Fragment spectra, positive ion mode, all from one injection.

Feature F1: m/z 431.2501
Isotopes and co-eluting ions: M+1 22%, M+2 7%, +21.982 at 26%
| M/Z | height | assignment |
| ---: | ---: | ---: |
| 70.0651 | 33 | C4H8N+ |
| 72.0808 | 100 | C4H10N+ |
| 84.0448 | 9 | C4H6NO+ |
| 84.0811 | 20 | C5H10N+ |
| 86.0969 | 99 | C5H12N+ |
| 102.0549 | 9 | C4H8NO2+ |
| 110.0713 | 7 | C5H8N3+ |
| 116.0703 | 17 | C5H10NO2+ |
| 129.1021 | 12 | C6H13N2O+ |
| 130.0861 | 7 | C6H12NO2+ |
| 143.1185 | 6 | C7H15N2O+ |
| 189.1232 | 43 | C8H17N2O3+ |
| 197.1282 | 13 | C10H17N2O2+ |
| 201.1238 | 6 | C9H17N2O3+ |
| 208.1640 | 10 |  |
| 215.1393 | 45 | C10H19N2O3+ |
| 225.1229 | 8 | C11H17N2O3+ |
| 243.1342 | 41 | C11H19N2O4+ |
| 296.1977 | 9 | C15H26N3O3+ |
| 298.1408 | 8 | C13H20N3O5+ |
| 324.1916 | 17 | C16H26N3O4+ |
| 342.2021 | 12 | C16H28N3O5+ loss of C3H7NO2 |
[M+H]+ of C19H34N4O7; a weak lead is CCC(C)C(N)C(=O)NC(C)C(=O)NC(C(=O)NC(CCC(=O)O)C(=O)O)C(C)C or something close to it. Elutes at 378 s. Energy setting: 30.

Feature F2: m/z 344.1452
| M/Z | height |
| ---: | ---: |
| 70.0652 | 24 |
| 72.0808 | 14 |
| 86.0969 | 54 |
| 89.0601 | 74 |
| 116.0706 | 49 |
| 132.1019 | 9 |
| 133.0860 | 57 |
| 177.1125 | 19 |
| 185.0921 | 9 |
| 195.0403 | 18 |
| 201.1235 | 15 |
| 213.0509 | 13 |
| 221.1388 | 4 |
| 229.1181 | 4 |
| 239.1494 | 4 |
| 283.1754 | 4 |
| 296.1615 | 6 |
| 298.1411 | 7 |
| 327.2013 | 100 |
Low-mass fragments fit 133.0860 C6H13O3+, 132.1019 C6H14NO2+, 116.0706 C5H10NO2+, 89.0601 C4H9O2+, 86.0969 C5H12N+, 72.0808 C4H10N+, 70.0652 C4H8N+. The spectrum may be mixed. Elutes at 370 s. Energy setting: 30.

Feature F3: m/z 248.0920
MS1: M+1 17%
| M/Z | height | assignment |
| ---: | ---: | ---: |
| 53.9779 | 5 |  |
| 60.0447 | 32 | C2H6NO+ |
| 84.0814 | 25 | C5H10N+ |
| 86.0392 | 5 |  |
| 86.0967 | 17 |  |
| 107.0494 | 19 | C7H7O+ |
| 109.0784 | 5 |  |
| 120.0810 | 23 | C8H10N+ |
| 129.1020 | 13 |  |
| 130.0865 | 17 |  |
| 141.8438 | 5 |  |
| 147.1129 | 16 |  |
| 168.0655 | 6 | C8H10NO3+ loss of C5H4O |
| 173.1282 | 13 |  |
| 174.0906 | 7 | C11H12NO+ loss of C2H2O3 |
| 202.0864 | 100 | C12H12NO2+ loss of CH2O2 |
| 202.1065 | 11 |  |
| 207.1132 | 28 |  |
| 224.9259 | 6 |  |
| 248.0923 | 10 | C13H14NO4+ precursor |
Best ion formula, uncertain: C13H14NO4+. Elutes at 380 s. Energy setting: 30.
Chance of each structure for C13H13NO4 [M+H]+: 2-(1,3-dioxoisoindol-2-yl)-3-methylbutanoic acid, CC(C)C(C(=O)O)N1C(=O)c2ccccc2C1=O, p=13%; something else, p=87%

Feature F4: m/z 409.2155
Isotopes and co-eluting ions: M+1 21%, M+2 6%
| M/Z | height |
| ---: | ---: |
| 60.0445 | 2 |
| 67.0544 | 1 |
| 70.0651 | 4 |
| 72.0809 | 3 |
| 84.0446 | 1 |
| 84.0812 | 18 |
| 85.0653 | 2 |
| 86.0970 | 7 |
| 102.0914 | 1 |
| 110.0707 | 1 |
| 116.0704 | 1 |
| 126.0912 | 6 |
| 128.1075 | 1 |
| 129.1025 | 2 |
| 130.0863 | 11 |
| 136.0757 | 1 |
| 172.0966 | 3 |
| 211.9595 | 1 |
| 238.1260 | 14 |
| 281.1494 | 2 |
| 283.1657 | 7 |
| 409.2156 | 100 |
Formula candidates: C21H33N2O4S+ (score 0.85, explains 97%). The first would be C21H32N2O4S as [M+H]+. Assuming C21H33N2O4S+: fragment formulas: 283.1657 C14H23N2O4+, 281.1494 C14H21N2O4+, 238.1260 C13H20NOS+, 172.0966 C8H14NO3+, 136.0757 C8H10NO+, 130.0863 C6H12NO2+, 129.1025 C6H13N2O+, 128.1075 C7H14NO+, 126.0912 C7H12NO+, 116.0704 C5H10NO2+, 102.0914 C5H12NO+, 86.0970 C5H12N+, 85.0653 C5H9O+, 84.0812 C5H10N+, 84.0446 C4H6NO+, 72.0809 C4H10N+, 70.0651 C4H8N+, 67.0544 C5H7+, 60.0445 C2H6NO+. Elutes at 368 s. Energy setting: 30.

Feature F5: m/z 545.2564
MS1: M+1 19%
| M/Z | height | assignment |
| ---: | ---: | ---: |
| 60.0446 | 9 | C2H6NO+ |
| 70.0288 | 14 | C3H4NO+ |
| 70.0652 | 70 | C4H8N+ |
| 72.0808 | 26 | C4H10N+ |
| 84.0447 | 11 | C4H6NO+ |
| 84.0812 | 19 | C5H10N+ |
| 86.0969 | 69 | C5H12N+ |
| 101.0709 | 11 | C4H9N2O+ |
| 116.0705 | 32 | C5H10NO2+ |
| 127.0502 | 23 | C5H7N2O2+ |
| 129.1022 | 12 | C6H13N2O+ |
| 143.1185 | 10 | C7H15N2O+ |
| 145.0610 | 19 | C5H9N2O3+ |
| 173.0562 | 10 |  |
| 229.1543 | 28 | C11H21N2O3+ |
| 242.0768 | 12 | C9H12N3O5+ |
| 299.0990 | 21 | C11H15N4O6+ |
| 317.1093 | 26 | C11H17N4O7+ |
| 384.1881 | 15 |  |
| 402.1993 | 82 | C16H28N5O7+ |
| 412.1827 | 21 | C17H26N5O7+ |
| 430.1932 | 100 | C17H28N5O8+ |
C22H37N6O10+; most likely C22H36N6O10 as [M+H]+. No structure assigned. Elutes at 371 s. Energy setting: 30.

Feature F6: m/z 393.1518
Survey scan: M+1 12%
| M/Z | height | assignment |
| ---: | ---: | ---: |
| 204.0879 | 7 | C9H10N5O+ |
| 216.0880 | 95 | C10H10N5O+ |
| 230.1036 | 8 | C11H12N5O+ |
| 240.0880 | 38 | C12H10N5O+ |
| 246.0985 | 8 | C11H12N5O2+ |
| 268.0830 | 7 | C13H10N5O2+ |
| 272.1144 | 6 | C13H14N5O2+ |
| 300.1090 | 97 | C14H14N5O3+ loss of C2H7NO3 |
| 333.1304 | 5 | C14H17N6O4+ loss of C2H4O2 |
| 361.1254 | 11 | C15H17N6O5+ loss of CH4O |
| 375.1411 | 13 | C16H19N6O5+ loss of H2O |
| 393.1515 | 100 | C16H21N6O6+ precursor |
Tentatively COC(=O)NC(C(=O)OC)C(O)Cc1c(C)nc2n(C)c3nc[nH]c3c(=O)n12 (C16H20N6O6, [M+H]+). Class: Carboxylic acids and derivatives. Elutes at 377 s. Energy setting: 30.
Chance of each structure for C16H20N6O6 [M+H]+: COC(=O)NC(C(=O)OC)C(O)Cc1c(C)nc2n(C)c3nc[nH]c3c(=O)n12, p=67%; COC(=O)NC(CC(O)c1c(C)nc2n(C)c3nc[nH]c3c(=O)n12)C(=O)OC (in silico), p=3%; something else, p=30%

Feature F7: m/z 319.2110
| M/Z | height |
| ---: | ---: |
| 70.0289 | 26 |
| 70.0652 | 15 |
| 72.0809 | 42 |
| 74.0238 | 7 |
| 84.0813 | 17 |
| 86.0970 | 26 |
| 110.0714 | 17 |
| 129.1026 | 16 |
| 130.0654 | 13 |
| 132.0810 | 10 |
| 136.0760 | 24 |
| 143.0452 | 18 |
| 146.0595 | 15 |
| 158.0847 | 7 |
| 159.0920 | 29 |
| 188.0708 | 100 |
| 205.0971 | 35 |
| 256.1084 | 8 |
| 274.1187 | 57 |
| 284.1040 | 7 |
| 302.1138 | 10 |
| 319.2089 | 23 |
Low-mass fragments fit 136.0760 C8H10NO+, 129.1026 C6H13N2O+, 110.0714 C5H8N3+, 86.0970 C5H12N+, 84.0813 C5H10N+, 74.0238 C2H4NO2+, 72.0809 C4H10N+, 70.0652 C4H8N+, 70.0289 C3H4NO+. Elutes at 369 s. Energy setting: 30.

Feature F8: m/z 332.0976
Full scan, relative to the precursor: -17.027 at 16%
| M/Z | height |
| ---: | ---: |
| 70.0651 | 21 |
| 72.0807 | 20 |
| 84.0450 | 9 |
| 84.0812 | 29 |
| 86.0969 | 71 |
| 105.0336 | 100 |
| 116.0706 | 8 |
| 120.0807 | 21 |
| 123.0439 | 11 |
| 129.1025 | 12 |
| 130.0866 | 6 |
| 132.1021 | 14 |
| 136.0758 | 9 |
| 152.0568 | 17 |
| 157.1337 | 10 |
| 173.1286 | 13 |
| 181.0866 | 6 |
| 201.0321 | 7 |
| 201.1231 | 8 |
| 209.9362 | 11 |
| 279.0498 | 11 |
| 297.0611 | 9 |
Low-mass fragments fit 136.0758 C8H10NO+, 132.1021 C6H14NO2+, 130.0866 C6H12NO2+, 129.1025 C6H13N2O+, 123.0439 C7H7O2+, 120.0807 C8H10N+, 116.0706 C5H10NO2+, 86.0969 C5H12N+, 84.0812 C5H10N+, 84.0450 C4H6NO+, 72.0807 C4H10N+, 70.0651 C4H8N+. Elutes at 378 s. Energy setting: 30.

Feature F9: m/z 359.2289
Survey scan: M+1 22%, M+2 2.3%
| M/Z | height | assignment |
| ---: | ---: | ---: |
| 72.0808 | 55 | C4H10N+ |
| 83.0609 | 16 | C4H7N2+ |
| 84.0449 | 17 | C4H6NO+ |
| 86.0969 | 53 | C5H12N+ |
| 101.0710 | 9 | C4H9N2O+ |
| 118.0862 | 67 | C5H12NO2+ |
| 129.0659 | 12 | C5H9N2O2+ |
| 132.1020 | 35 | C6H14NO2+ |
| 182.1290 | 26 | C9H16N3O+ |
| 183.1130 | 27 | C9H15N2O2+ |
| 196.1445 | 49 | C10H18N3O+ |
| 197.1286 | 39 | C10H17N2O2+ |
| 200.1394 | 14 | C9H18N3O2+ |
| 210.1240 | 9 | C10H16N3O2+ |
| 214.1552 | 21 | C10H20N3O2+ |
| 224.1394 | 17 | C11H18N3O2+ |
| 225.1237 | 10 | C11H17N2O3+ |
| 228.1348 | 13 | C10H18N3O3+ |
| 242.1500 | 20 | C11H20N3O3+ |
| 341.2184 | 100 | C16H29N4O4+ loss of H2O |
| 342.2032 | 14 | C16H28N3O5+ loss of NH3 |
| 359.2308 | 13 | C16H31N4O5+ precursor |
[M+H]+ of C16H30N4O5; a weak lead is Gln-Val-Leu, CC(C)CC(NC(=O)C(NC(=O)C(N)CCC(N)=O)C(C)C)C(=O)O or something close to it. Elutes at 378 s. Energy setting: 30.
Chance of each structure for C16H30N4O5 [M+H]+: Gln-Val-Leu, CC(C)CC(NC(=O)C(NC(=O)C(N)CCC(N)=O)C(C)C)C(=O)O, p=33%; Gln-Val-Ile, CCC(C)C(NC(=O)C(NC(=O)C(N)CCC(N)=O)C(C)C)C(=O)O, p=12%; something else, p=55%

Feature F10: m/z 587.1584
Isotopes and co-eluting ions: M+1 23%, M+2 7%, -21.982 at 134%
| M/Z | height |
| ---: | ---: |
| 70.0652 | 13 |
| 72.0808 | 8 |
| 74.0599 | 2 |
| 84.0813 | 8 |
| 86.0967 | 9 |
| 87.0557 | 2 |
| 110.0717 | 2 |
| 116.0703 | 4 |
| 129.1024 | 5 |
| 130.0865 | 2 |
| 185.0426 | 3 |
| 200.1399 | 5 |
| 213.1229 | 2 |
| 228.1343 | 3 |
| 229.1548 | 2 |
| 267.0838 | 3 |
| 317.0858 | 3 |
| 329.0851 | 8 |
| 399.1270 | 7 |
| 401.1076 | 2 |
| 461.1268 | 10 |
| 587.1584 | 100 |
Low-mass fragments fit 130.0865 C6H12NO2+, 129.1024 C6H13N2O+, 116.0703 C5H10NO2+, 110.0717 C5H8N3+, 87.0557 C3H7N2O+, 86.0967 C5H12N+, 84.0813 C5H10N+, 74.0599 C3H8NO+, 72.0808 C4H10N+, 70.0652 C4H8N+. Elutes at 375 s. Energy setting: 30.

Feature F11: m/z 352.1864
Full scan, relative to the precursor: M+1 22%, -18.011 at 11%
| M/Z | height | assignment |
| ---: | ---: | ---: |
| 56.0500 | 5 | C3H6N+ |
| 70.0653 | 24 | C4H8N+ |
| 72.0807 | 17 | C4H10N+ |
| 84.0448 | 5 | C4H6NO+ |
| 84.0813 | 23 | C5H10N+ |
| 86.0969 | 86 | C5H12N+ |
| 110.0709 | 5 | C5H8N3+ |
| 116.0705 | 7 | C5H10NO2+ |
| 120.0808 | 15 | C8H10N+ |
| 129.1022 | 15 | C6H13N2O+ |
| 130.0654 | 5 | C9H8N+ |
| 130.0861 | 6 | C6H12NO2+ |
| 136.0757 | 36 | C8H10NO+ |
| 143.1180 | 100 | C7H15N2O+ |
| 164.0705 | 13 | C9H10NO2+ |
| 165.0548 | 24 | C9H9O3+ |
| 171.1129 | 38 | C8H15N2O2+ |
| 173.1287 | 11 | C8H17N2O2+ |
| 182.0813 | 60 | C9H12NO3+ |
| 189.1238 | 12 | C8H17N2O3+ |
| 249.1234 | 14 | C13H17N2O3+ |
| 352.1867 | 34 | C17H26N3O5+ precursor |
[M+H]+ of C17H25N3O5; a weak lead is Gly-Ile-Tyr, CCC(C)C(NC(=O)CN)C(=O)NC(Cc1ccc(O)cc1)C(=O)O or something close to it. Elutes at 380 s. Energy setting: 30.
Chance of each structure for C17H25N3O5 [M+H]+: Gly-Leu-Tyr, CC(C)CC(NC(=O)CN)C(=O)NC(Cc1ccc(O)cc1)C(=O)O, p=20%; Gly-Ile-Tyr, CCC(C)C(NC(=O)CN)C(=O)NC(Cc1ccc(O)cc1)C(=O)O, p=12%; something else, p=68%

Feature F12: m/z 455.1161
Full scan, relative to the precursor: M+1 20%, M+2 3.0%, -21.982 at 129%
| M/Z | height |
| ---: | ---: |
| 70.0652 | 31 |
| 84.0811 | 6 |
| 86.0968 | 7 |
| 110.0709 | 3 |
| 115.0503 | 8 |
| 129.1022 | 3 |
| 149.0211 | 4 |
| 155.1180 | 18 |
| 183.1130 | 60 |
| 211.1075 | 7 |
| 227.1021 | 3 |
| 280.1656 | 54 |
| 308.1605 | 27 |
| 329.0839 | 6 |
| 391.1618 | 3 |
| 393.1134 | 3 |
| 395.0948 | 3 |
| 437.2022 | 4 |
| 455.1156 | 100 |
Low-mass fragments fit 155.1180 C8H15N2O+, 115.0503 C4H7N2O2+, 86.0968 C5H12N+, 84.0811 C5H10N+, 70.0652 C4H8N+. Elutes at 376 s. Energy setting: 30.

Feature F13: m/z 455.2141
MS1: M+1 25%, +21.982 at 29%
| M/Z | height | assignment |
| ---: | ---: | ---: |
| 70.0652 | 57 | C4H8N+ |
| 72.0810 | 7 | C4H10N+ |
| 84.0449 | 4 | C4H6NO+ |
| 84.0812 | 15 | C5H10N+ |
| 86.0968 | 13 | C5H12N+ |
| 110.0715 | 6 | C5H8N3+ |
| 115.0505 | 14 | C4H7N2O2+ |
| 116.0705 | 4 | C5H10NO2+ |
| 120.0811 | 5 | C8H10N+ |
| 129.1027 | 7 | C6H13N2O+ |
| 136.0764 | 4 | C8H10NO+ |
| 155.1179 | 27 | C8H15N2O+ |
| 183.1130 | 100 | C9H15N2O2+ |
| 209.0050 | 5 | C4H5N2O8+ |
| 211.1085 | 16 | C10H15N2O3+ |
| 280.1655 | 86 | C14H22N3O3+ |
| 308.1605 | 48 | C15H22N3O4+ |
| 437.2038 | 5 | C20H29N4O7+ loss of H2O |
| 455.2100 | 17 | C20H31N4O8+ precursor |
Best ion formula, uncertain: C20H31N4O8+. Elutes at 378 s. Energy setting: 30.

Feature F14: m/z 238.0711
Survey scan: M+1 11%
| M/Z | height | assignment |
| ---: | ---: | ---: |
| 106.0652 | 69 | C7H8N+ |
| 107.0490 | 8 | C7H7O+ |
| 132.0444 | 6 | C8H6NO+ |
| 135.0441 | 35 | C8H7O2+ from *C(C(=O)O)c1ccccc1 |
| 192.0657 | 100 | C10H10NO3+ loss of CH2O2 |
| 208.8255 | 5 |  |
[M+H]+ of C11H11NO5, probably 3-[[carboxy(phenyl)methyl]amino]-3-oxopropanoic acid, O=C(O)CC(=O)NC(C(=O)O)c1ccccc1. Class: Carboxylic acids and derivatives. Elutes at 369 s. Energy setting: 30.
Chance of each structure for C11H11NO5 [M+H]+: 3-[[carboxy(phenyl)methyl]amino]-3-oxopropanoic acid, O=C(O)CC(=O)NC(C(=O)O)c1ccccc1, p=73%; something else, p=27%

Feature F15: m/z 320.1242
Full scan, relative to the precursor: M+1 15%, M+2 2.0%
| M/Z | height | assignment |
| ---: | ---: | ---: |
| 70.0288 | 23 | C3H4NO+ |
| 74.0236 | 7 | C2H4NO2+ |
| 86.0968 | 5 | C5H12N+ |
| 130.0652 | 11 | C9H8N+ |
| 132.0808 | 10 | C9H10N+ |
| 143.0452 | 17 | C5H7N2O3+ |
| 146.0601 | 15 | C9H8NO+ |
| 158.0841 | 7 |  |
| 159.0918 | 31 | C10H11N2+ |
| 187.0868 | 5 | C11H11N2O+ |
| 188.0706 | 100 | C11H10NO2+ |
| 205.0973 | 37 | C11H13N2O2+ |
| 256.1080 | 7 | C14H14N3O2+ loss of CH2O2 + H2O |
| 274.1186 | 57 | C14H16N3O3+ loss of CH2O2 |
| 284.1029 | 7 | C15H14N3O3+ loss of 2 H2O |
| 302.1139 | 10 | C15H16N3O4+ loss of H2O |
| 320.1240 | 87 | C15H18N3O5+ precursor |
[M+H]+ of C15H17N3O5; a weak lead is NC(CC(=O)NC(Cc1c[nH]c2ccccc12)C(=O)O)C(=O)O or something close to it. Class: Carboxylic acids and derivatives. Elutes at 371 s. Energy setting: 30.
Chance of each structure for C15H17N3O5 [M+H]+: NC(CC(=O)NC(Cc1c[nH]c2ccccc12)C(=O)O)C(=O)O, p=40%; aspartyltryptophan, NC(CC(=O)O)C(=O)NC(Cc1c[nH]c2ccccc12)C(=O)O, p=21%; something else, p=39%

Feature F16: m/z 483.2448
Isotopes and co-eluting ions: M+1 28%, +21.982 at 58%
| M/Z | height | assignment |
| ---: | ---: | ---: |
| 70.0651 | 10 | C4H8N+ |
| 84.0812 | 56 | C5H10N+ |
| 86.0968 | 8 | C5H12N+ |
| 126.0915 | 11 | C7H12NO+ |
| 128.0707 | 13 | C6H10NO2+ |
| 165.1026 | 14 | C9H13N2O+ |
| 166.0863 | 11 | C9H12NO2+ |
| 207.1134 | 9 | C11H15N2O2+ |
| 248.1744 | 9 |  |
| 253.1181 | 32 | C12H17N2O4+ |
| 290.1861 | 28 | C16H24N3O2+ |
| 294.1810 | 9 | C15H24N3O3+ |
| 318.1812 | 14 | C17H24N3O3+ |
| 335.2079 | 24 |  |
| 336.1918 | 98 | C17H26N3O4+ |
| 353.2177 | 11 |  |
| 377.2187 | 25 | C19H29N4O4+ |
| 395.2291 | 47 | C19H31N4O5+ loss of C3H4O3 |
| 405.2133 | 14 | C20H29N4O5+ loss of C2H6O3 |
| 423.2238 | 69 | C20H31N4O6+ loss of C2H4O2 |
| 441.2344 | 100 | C20H33N4O7+ loss of C2H2O |
| 483.2439 | 33 | C22H35N4O8+ precursor |
C22H35N4O8+; most likely C22H34N4O8 as [M+H]+. No structure assigned. Class: Carboxylic acids and derivatives. Elutes at 371 s. Energy setting: 30.

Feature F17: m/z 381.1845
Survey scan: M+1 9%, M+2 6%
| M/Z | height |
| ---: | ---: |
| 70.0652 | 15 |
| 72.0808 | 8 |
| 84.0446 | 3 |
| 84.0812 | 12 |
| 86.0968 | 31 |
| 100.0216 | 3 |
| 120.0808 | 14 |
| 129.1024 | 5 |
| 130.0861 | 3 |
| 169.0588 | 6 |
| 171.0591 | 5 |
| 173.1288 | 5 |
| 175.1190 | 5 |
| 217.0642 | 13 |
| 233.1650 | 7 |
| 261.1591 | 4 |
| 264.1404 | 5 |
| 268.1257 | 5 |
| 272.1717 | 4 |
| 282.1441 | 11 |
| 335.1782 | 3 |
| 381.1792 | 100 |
Losses from the precursor: CH2O2 to 335.1782. Low-mass fragments fit 173.1288 C8H17N2O2+, 130.0861 C6H12NO2+, 129.1024 C6H13N2O+, 120.0808 C8H10N+, 86.0968 C5H12N+, 84.0812 C5H10N+, 84.0446 C4H6NO+, 72.0808 C4H10N+, 70.0652 C4H8N+. Elutes at 377 s. Energy setting: 30.

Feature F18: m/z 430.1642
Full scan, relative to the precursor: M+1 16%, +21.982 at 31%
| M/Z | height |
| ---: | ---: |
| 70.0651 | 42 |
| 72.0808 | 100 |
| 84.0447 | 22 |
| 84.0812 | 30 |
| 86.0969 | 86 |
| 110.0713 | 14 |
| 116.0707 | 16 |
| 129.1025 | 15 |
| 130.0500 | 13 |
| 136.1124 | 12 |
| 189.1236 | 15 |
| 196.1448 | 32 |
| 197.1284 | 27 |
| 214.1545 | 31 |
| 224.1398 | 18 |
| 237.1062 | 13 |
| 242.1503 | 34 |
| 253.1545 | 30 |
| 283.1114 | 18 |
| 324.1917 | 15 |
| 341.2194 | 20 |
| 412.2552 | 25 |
Formula candidates: C18H28N3O7S+ (score 0.49, explains 91%). Low-mass fragments fit 136.1124 C9H14N+, 130.0500 C5H8NO3+, 129.1025 C6H13N2O+, 116.0707 C5H10NO2+, 110.0713 C5H8N3+, 86.0969 C5H12N+, 84.0812 C5H10N+, 84.0447 C4H6NO+, 72.0808 C4H10N+, 70.0651 C4H8N+. Elutes at 368 s. Energy setting: 30.

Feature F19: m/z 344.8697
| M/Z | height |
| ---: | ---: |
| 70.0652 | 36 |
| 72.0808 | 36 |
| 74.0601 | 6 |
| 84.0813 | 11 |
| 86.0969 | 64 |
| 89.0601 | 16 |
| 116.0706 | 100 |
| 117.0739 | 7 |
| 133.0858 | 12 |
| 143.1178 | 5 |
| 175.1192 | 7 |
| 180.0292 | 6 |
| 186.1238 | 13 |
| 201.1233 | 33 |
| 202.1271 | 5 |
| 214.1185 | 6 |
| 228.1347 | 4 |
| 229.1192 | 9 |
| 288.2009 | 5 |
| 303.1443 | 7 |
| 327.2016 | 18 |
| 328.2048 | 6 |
Low-mass fragments fit 143.1178 C7H15N2O+, 133.0858 C6H13O3+, 116.0706 C5H10NO2+, 89.0601 C4H9O2+, 86.0969 C5H12N+, 84.0813 C5H10N+, 74.0601 C3H8NO+, 72.0808 C4H10N+, 70.0652 C4H8N+. The spectrum may be mixed. Elutes at 373 s. Energy setting: 30.

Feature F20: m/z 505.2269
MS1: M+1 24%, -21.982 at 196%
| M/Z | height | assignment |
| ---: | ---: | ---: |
| 56.0499 | 9 | C3H6N+ |
| 70.0652 | 50 | C4H8N+ |
| 72.0807 | 32 | C4H10N+ |
| 74.0600 | 12 | C3H8NO+ |
| 84.0449 | 14 | C4H6NO+ |
| 84.0814 | 41 | C5H10N+ |
| 84.0863 | 8 |  |
| 86.0604 | 13 | C4H8NO+ |
| 86.0968 | 54 | C5H12N+ |
| 104.0535 | 9 |  |
| 116.0704 | 23 | C5H10NO2+ |
| 120.0806 | 29 | C8H10N+ |
| 129.1027 | 14 | C6H13N2O+ |
| 209.8440 | 14 |  |
| 417.2106 | 32 | C19H30N4NaO5+ loss of C3H4O3 |
| 505.2275 | 100 | C22H34N4NaO8+ precursor |
C22H34N4NaO8+; most likely C22H34N4O8 as [M+Na]+. No structure assigned. Class: Carboxylic acids and derivatives. Another ion of the same compound would help confirm this. Elutes at 374 s. Energy setting: 30.

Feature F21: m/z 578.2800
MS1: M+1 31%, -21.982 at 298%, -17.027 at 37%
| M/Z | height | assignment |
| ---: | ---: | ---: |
| 70.0652 | 10 | C4H8N+ |
| 72.0809 | 3 | C4H10N+ |
| 84.0811 | 4 | C5H10N+ |
| 86.0969 | 12 | C5H12N+ |
| 116.0706 | 4 | C5H10NO2+ |
| 129.1024 | 4 | C6H13N2O+ |
| 138.0530 | 2 | C5H9NNaO2+ |
| 157.1336 | 4 | C8H17N2O+ |
| 185.1280 | 6 | C9H17N2O2+ |
| 237.1222 | 3 | C10H15N5O2+• |
| 256.1665 | 3 |  |
| 267.0965 | 4 | C10H13N5O4+• |
| 294.1418 | 5 |  |
| 334.1747 | 4 | C15H25N3NaO4+ |
| 338.1686 | 8 | C14H25N3NaO5+ |
| 340.1490 | 3 | C13H23N3NaO6+ |
| 384.1748 | 2 | C15H27N3NaO7+ |
| 437.2018 | 5 | C18H30N4NaO7+ |
| 481.2279 | 8 | C20H34N4NaO8+ loss of C5H7NO |
| 489.2788 | 4 |  |
| 534.2553 | 4 |  |
| 578.2814 | 100 | C25H41N5NaO9+ precursor |
C25H41N5NaO9+; most likely C25H41N5O9 as [M+Na]+. No structure assigned. Elutes at 373 s. Energy setting: 30.

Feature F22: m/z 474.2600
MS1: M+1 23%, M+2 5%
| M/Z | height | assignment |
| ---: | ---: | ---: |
| 70.0651 | 3 | C4H8N+ |
| 72.0808 | 29 | C4H10N+ |
| 86.0968 | 4 | C5H12N+ |
| 123.0438 | 4 | C7H7O2+ |
| 165.0546 | 7 | C9H9O3+ |
| 221.1284 | 10 | C12H17N2O2+ |
| 222.1126 | 66 | C12H16NO3+ |
| 236.1283 | 5 | C13H18NO3+ |
| 292.2020 | 4 | C16H26N3O2+ |
| 293.1857 | 6 | C16H25N2O3+ |
| 310.2126 | 4 | C16H28N3O3+ |
| 457.2321 | 4 | C25H33N2O6+ loss of NH3 |
| 474.2601 | 100 | C25H36N3O6+ precursor |
[M+H]+ of C25H35N3O6; a weak lead is NCCCCN(CCCNC(=O)CCc1ccc(O)c(O)c1)C(=O)CCc1ccc(O)c(O)c1 or something close to it. Class: Phenols. Elutes at 379 s. Energy setting: 30.
Chance of each structure for C25H35N3O6 [M+H]+: NCCCCN(CCCNC(=O)CCc1ccc(O)c(O)c1)C(=O)CCc1ccc(O)c(O)c1, p=31%; Di-dihydrocaffeoyl spermidine, O=C(CCc1ccc(O)c(O)c1)NCCCCNCCCNC(=O)CCc1ccc(O)c(O)c1, p=14%; NCCCN(CCCCNC(=O)CCc1ccc(O)c(O)c1)C(=O)CCc1ccc(O)c(O)c1, p=7%; NCCCNCCCCN(C(=O)CCc1ccc(O)c(O)c1)C(=O)CCc1ccc(O)c(O)c1, p=6%; something else, p=42%

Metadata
Acquired on: Thermo Q Exactive Orbitrap
Sample: run type: pooled QC; material: Feces; chromatography: Reversed phase; Thermo Hypersil GOLD aQ (100 x 2.1mm,1.9um)
Project: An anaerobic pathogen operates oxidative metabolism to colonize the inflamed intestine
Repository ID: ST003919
